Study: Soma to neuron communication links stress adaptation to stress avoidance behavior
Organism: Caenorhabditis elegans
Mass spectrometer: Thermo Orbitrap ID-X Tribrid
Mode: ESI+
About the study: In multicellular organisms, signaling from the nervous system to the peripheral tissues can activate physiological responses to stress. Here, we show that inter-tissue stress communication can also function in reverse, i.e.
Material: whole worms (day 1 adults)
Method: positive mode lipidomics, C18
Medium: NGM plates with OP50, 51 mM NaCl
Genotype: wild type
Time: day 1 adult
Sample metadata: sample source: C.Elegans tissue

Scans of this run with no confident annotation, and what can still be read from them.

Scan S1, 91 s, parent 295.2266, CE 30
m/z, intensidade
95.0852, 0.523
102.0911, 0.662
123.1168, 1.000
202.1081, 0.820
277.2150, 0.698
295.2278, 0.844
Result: Ion formula probably C18H31O3+. (p = 0.89) The spectrum may be mixed.
Annotated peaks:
- 295.2278 C18H31O3+ (precursor)
- 277.2150 C18H29O2+ (H2O lost)
- 123.1168 C9H15+
- 95.0852 C7H11+

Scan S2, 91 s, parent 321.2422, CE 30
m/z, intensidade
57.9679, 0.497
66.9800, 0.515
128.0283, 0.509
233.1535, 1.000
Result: Ion formula probably C20H33O3+. Some main peaks are unassigned, so the spectrum may be mixed. The spectrum may be mixed.

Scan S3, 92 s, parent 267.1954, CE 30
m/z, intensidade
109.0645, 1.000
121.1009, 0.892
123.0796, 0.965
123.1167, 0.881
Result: Ion C16H27O3+, likely [M+H]+ of C16H26O3; structure open. (p = 0.72) The spectrum may be mixed.
Annotated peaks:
- 123.1167 C9H15+
- 123.0796 C8H11O+
- 121.1009 C9H13+
- 109.0645 C7H9O+

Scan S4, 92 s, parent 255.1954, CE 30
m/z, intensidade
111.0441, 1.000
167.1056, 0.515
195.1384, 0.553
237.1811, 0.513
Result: Ion C15H27O3+, likely [M+H]+ of C15H26O3; structure open. (p = 0.71) The spectrum may be mixed.
Annotated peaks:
- 195.1384 C12H19O2+ (C3H8O lost)
- 167.1056 C10H15O2+ (C5H12O lost)
- 111.0441 C6H7O2+

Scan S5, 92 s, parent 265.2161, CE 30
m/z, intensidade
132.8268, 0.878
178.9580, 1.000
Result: Ion formula probably C17H29O2+. This scan alone may not settle the call. The spectrum may be mixed.

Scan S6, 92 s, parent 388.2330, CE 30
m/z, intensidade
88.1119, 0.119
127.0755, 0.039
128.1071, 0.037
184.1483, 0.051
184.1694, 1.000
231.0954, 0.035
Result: Ion formula probably C19H34NO7+. This scan alone may not settle the call. (p = 0.84) The spectrum may be mixed.
Annotated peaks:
- 184.1694 C11H22NO+
- 88.1119 C5H14N+

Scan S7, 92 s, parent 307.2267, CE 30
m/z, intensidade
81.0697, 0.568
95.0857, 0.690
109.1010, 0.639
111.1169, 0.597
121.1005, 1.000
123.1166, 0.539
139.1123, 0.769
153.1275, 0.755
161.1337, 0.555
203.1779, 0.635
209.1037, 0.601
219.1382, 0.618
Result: Ion C19H31O3+, likely [M+H]+ of C19H30O3; structure open. (p = 0.72) The spectrum may be mixed.
Annotated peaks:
- 219.1382 C14H19O2+ (C5H12O lost)
- 153.1275 C10H17O+
- 139.1123 C9H15O+
- 123.1166 C9H15+
- 121.1005 C9H13+
- 111.1169 C8H15+
- 109.1010 C8H13+
- 95.0857 C7H11+
- 81.0697 C6H9+

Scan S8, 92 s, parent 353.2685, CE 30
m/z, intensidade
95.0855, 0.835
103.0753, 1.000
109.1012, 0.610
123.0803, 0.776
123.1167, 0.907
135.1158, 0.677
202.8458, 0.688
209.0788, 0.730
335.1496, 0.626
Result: Ion formula probably C21H37O4+. (p = 0.65) The spectrum may be mixed.
Chance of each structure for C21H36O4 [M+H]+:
- CCC=CC(CC)CC(C)=CC1(CC)CC(CC)C(CC(=O)O)OO1, p=10%
- CC(C)(C1CCC(OCC2CO2)CC1)C1CCC(OCC2CO2)CC1, p=4%
- none of these, p=86%
Annotated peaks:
- 135.1158 C10H15+
- 123.1167 C9H15+
- 123.0803 C8H11O+
- 109.1012 C8H13+
- 103.0753 C5H11O2+
- 95.0855 C7H11+
